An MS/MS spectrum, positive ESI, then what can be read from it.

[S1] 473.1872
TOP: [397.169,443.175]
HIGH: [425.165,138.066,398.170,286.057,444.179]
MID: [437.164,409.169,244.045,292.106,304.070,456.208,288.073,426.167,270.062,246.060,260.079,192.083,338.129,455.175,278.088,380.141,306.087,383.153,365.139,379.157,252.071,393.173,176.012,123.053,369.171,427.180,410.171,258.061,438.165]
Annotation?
Precursor loses CH2O to 443.175, 2 H2O to 437.164, CH2O2 + H2O to 409.169. Low-mass fragments fit 138.066 C6H8N3O+. It comes off at 191 s.

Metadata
Organism or sample type: Bolbitius titubans
Mass spectrometer: impact HD
Study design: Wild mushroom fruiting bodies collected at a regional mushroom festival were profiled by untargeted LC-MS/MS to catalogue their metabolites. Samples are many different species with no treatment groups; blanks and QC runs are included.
Material: mushroom fruiting body tissue
Extract: methanol
Setting: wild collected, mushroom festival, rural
Title: Mount Pisgah Mushrooms 2019 Samples
MassIVE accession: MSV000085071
